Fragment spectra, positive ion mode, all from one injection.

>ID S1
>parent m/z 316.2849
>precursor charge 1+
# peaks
52.9310 → 40
56.9991 → 40
74.9801 → 49
83.9180 → 58
87.0442 → 611 <C4H7O2+>
88.0753 → 69 <C4H10NO+>
256.2635 → 457 <C16H34NO+ (C2H4O2 lost)>
316.2847 → 999 <C18H38NO3+ precursor>
Result: Tentatively 2-[dodecyl(2-hydroxyethyl)amino]ethyl acetate, CCCCCCCCCCCCN(CCO)CCOC(C)=O or a related isomer (C18H37NO3, [M+H]+). Estimated probability 0.51. Elutes at 9.5 min.
Structure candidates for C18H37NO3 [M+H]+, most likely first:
  34% 2-[dodecyl(2-hydroxyethyl)amino]ethyl acetate, CCCCCCCCCCCCN(CCO)CCOC(C)=O
  66% other

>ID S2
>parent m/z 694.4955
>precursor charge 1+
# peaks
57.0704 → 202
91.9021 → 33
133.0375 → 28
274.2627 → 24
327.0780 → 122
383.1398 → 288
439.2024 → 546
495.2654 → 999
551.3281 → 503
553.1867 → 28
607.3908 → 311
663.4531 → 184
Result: Formula candidates: C43H69NO4P+, score 0.11. Losses from the precursor: CH5N to 663.4531. Elutes at 8.3 min.

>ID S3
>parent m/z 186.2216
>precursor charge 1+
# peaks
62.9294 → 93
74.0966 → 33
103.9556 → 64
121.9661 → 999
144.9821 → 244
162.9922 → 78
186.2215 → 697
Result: Best ion formula, uncertain: C12H28N+. Some main peaks are unassigned, so the spectrum may be mixed. Elutes at 9.2 min.

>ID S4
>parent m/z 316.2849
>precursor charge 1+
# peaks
60.8960 → 50
65.9136 → 48
87.0442 → 828 <C4H7O2+>
88.0756 → 99 <C4H10NO+>
102.0917 → 53 <C5H12NO+>
230.2479 → 81 <C14H32NO+ (C4H6O2 lost)>
252.9395 → 56
256.2635 → 610 <C16H34NO+ (C2H4O2 lost)>
279.7050 → 58
305.2069 → 53
316.2840 → 999 <C18H38NO3+ precursor>
Result: Tentatively 2-[dodecyl(2-hydroxyethyl)amino]ethyl acetate, CCCCCCCCCCCCN(CCO)CCOC(C)=O or a related isomer (C18H37NO3, [M+H]+). Estimated probability 0.51. Elutes at 9.1 min.
Structure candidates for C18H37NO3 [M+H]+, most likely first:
  35% 2-[dodecyl(2-hydroxyethyl)amino]ethyl acetate, CCCCCCCCCCCCN(CCO)CCOC(C)=O
  65% other

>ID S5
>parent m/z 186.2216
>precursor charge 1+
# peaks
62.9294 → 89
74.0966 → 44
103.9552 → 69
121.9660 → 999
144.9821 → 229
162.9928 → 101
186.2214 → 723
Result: Best ion formula, uncertain: C12H28N+. Some main peaks are unassigned, so the spectrum may be mixed. Elutes at 9.5 min.

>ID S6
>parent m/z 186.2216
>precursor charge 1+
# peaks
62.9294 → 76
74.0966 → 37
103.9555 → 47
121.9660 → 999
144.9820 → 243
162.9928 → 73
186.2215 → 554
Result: Best ion formula, uncertain: C12H28N+. Some main peaks are unassigned, so the spectrum may be mixed. Elutes at 8.9 min.

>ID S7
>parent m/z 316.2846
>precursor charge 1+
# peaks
87.0441 → 884 <C4H7O2+>
88.0756 → 100 <C4H10NO+>
100.8805 → 65
102.0914 → 86 <C5H12NO+>
119.8821 → 69
120.0717 → 63
124.9517 → 66
140.9205 → 68
222.9176 → 74
256.2634 → 677 <C16H34NO+ (C2H4O2 lost)>
287.7557 → 70
290.8992 → 73
303.2292 → 83
316.2844 → 999 <C18H38NO3+ precursor>
Result: The ion is C18H38NO3+. This scan alone may not settle the call. Estimated probability 0.97. Elutes at 8.4 min.

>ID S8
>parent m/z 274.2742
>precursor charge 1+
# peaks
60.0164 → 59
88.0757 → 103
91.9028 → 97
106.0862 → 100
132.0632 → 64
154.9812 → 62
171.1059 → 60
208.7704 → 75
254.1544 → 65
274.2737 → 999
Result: The ion is C16H36NO2+. Elutes at 8.2 min.

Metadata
Instrument: Q Exactive
Preparation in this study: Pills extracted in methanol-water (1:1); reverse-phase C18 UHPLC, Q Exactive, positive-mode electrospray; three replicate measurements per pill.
Sample: drug class: beta-lactam; treatment: Amoxicillin; material: drug tablet or capsule; method: C18 reverse phase, positive ESI, Q Exactive; extract: methanol-water (1:1)
Title: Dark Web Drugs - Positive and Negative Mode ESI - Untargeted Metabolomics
Keywords: drugs, dark web, untargeted metabolomics
Repository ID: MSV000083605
